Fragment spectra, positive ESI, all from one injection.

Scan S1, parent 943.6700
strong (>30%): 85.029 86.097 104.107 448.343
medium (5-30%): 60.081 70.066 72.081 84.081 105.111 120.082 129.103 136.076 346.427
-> By mass alone: 136.076 C8H10NO+, 104.107 C5H14NO+, 86.097 C5H12N+, 85.029 C4H5O2+, 84.081 C5H10N+, 72.081 C4H10N+, 70.066 C4H8N+, 60.081 C3H10N+. It comes off at 6.3 min.

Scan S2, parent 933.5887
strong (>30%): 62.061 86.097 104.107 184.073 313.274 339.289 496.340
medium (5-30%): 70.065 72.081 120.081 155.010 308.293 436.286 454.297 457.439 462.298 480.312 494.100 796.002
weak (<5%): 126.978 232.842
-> By mass alone: 120.081 C8H10N+, 104.107 C5H14NO+, 86.097 C5H12N+, 72.081 C4H10N+, 70.065 C4H8N+, 62.061 C2H8NO+. It comes off at 6.4 min.

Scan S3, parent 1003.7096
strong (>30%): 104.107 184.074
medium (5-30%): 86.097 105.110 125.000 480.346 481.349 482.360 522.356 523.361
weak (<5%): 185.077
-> By mass alone: 104.107 C5H14NO+, 86.097 C5H12N+. It comes off at 6.4 min.

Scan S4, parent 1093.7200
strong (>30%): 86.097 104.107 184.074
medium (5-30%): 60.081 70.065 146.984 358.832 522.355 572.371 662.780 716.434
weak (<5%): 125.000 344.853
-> Probably LPC 19:1, C27H54NO7P, as [2M+Na]+. Another ion of the same compound would help confirm this. It comes off at 6.5 min.
Assigned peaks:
  m/z 60.081 C3H10N+
  m/z 70.065 C4H8N+
  m/z 86.097 C5H12N+
  m/z 104.107 C5H14NO+

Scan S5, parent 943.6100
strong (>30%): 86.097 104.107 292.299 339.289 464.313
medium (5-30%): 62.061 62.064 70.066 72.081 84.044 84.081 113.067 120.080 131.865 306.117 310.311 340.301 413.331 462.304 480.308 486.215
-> By mass alone: 120.080 C8H10N+, 104.107 C5H14NO+, 86.097 C5H12N+, 84.081 C5H10N+, 84.044 C4H6NO+, 72.081 C4H10N+, 70.066 C4H8N+, 62.061 C2H8NO+. It comes off at 6.5 min.

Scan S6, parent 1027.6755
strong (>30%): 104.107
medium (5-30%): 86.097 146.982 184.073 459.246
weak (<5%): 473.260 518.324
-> By mass alone: 104.107 C5H14NO+, 86.097 C5H12N+. It comes off at 6.5 min.

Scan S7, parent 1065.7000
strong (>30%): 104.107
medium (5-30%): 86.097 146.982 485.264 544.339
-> By mass alone: 104.107 C5H14NO+, 86.097 C5H12N+. It comes off at 6.5 min.

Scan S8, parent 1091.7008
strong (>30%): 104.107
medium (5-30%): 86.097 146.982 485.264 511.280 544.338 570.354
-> Tentatively the lipid LPC 20:3 (C28H52NO7P, [2M+H]+). Another ion of the same compound would help confirm this. It comes off at 6.6 min.
Assigned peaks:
  m/z 86.097 C5H12N+
  m/z 104.107 C5H14NO+

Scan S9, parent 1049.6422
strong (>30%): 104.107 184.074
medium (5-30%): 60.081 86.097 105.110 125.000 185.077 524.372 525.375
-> Ion formula probably C49H99N2O17P2+. It comes off at 6.8 min.
Assigned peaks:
  m/z 60.081 C3H10N+
  m/z 86.097 C5H12N+
  m/z 104.107 C5H14NO+
  m/z 125.000 C2H6O4P+
  m/z 184.074 C5H15NO4P+

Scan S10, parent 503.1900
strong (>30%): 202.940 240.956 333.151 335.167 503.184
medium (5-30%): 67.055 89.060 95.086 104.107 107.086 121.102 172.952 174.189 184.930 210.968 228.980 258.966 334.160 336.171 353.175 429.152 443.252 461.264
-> By mass alone: 121.102 C9H13+, 107.086 C8H11+, 104.107 C5H14NO+, 95.086 C7H11+, 89.060 C4H9O2+, 67.055 C5H7+. It comes off at 6.9 min.

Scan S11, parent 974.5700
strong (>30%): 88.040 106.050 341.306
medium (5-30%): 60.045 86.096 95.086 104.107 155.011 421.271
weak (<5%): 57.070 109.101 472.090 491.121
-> By mass alone: 106.050 C3H8NO3+, 104.107 C5H14NO+, 95.086 C7H11+, 88.040 C3H6NO2+, 86.096 C5H12N+, 60.045 C2H6NO+. It comes off at 6.9 min.

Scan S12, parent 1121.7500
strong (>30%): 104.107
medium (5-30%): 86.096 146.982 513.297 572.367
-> Probably LPC 20:1, C28H56NO7P, as [2M+Na]+. Another ion of the same compound would help confirm this. It comes off at 7.0 min.
Assigned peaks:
  m/z 86.096 C5H12N+
  m/z 104.107 C5H14NO+
  m/z 146.982 C2H5NaO4P+

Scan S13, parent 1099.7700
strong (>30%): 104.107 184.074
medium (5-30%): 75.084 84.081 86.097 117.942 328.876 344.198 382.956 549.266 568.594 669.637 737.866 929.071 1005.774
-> Probably LPC 20:1, C28H56NO7P, as [2M+H]+. Another ion of the same compound would help confirm this. It comes off at 7.0 min.
Assigned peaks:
  m/z 84.081 C5H10N+
  m/z 86.097 C5H12N+
  m/z 104.107 C5H14NO+
  m/z 184.074 C5H15NO4P+
  m/z 344.198 C17H31NO4P+

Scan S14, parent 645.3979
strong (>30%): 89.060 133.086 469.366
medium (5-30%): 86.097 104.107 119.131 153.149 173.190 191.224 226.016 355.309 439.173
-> Ion C35H58NaO9+, likely [M+Na]+ of C35H58O9; structure open. A better scan would help confirm this. It comes off at 7.1 min.
Assigned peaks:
  m/z 173.190 C11H25O+
  m/z 469.366 C29H50NaO3+

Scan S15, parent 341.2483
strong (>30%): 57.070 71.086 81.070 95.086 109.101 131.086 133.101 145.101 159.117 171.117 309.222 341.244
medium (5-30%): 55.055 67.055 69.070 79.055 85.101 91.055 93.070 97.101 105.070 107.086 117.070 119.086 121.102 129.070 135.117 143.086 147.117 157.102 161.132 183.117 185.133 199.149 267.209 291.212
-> Tentative formulas, best first: C23H33O2+, score 0.77. Under C23H33O2+: main product ions: 309.222 C22H29O+, 291.212 C22H27+, 199.149 C15H19+, 185.133 C14H17+, 183.117 C14H15+, 171.117 C13H15+, 161.132 C12H17+, 159.117 C12H15+, 157.102 C12H13+, 147.117 C11H15+, 145.101 C11H13+, 143.086 C11H11+, 135.117 C10H15+, 133.101 C10H13+, 131.086 C10H11+, 129.070 C10H9+, 121.102 C9H13+, 119.086 C9H11+, 117.070 C9H9+, 109.101 C8H13+, 107.086 C8H11+, 105.070 C8H9+, 97.101 C7H13+, 95.086 C7H11+, 93.070 C7H9+, 91.055 C7H7+, 85.101 C6H13+, 81.070 C6H9+, 79.055 C6H7+, 71.086 C5H11+, 69.070 C5H9+, 67.055 C5H7+, 57.070 C4H9+, 55.055 C4H7+. Neutral losses: CH4O to 309.222. It comes off at 7.3 min.

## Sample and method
Species: Mus musculus
Mass spectrometer: Q Exactive
Preparation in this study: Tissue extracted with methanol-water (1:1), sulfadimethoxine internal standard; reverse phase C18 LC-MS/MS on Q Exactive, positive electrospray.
Material: duodenum
Extract: methanol-water (1:1)
Method: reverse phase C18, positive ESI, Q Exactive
Study: ABX 3D Mouse Plates 1-16
Repository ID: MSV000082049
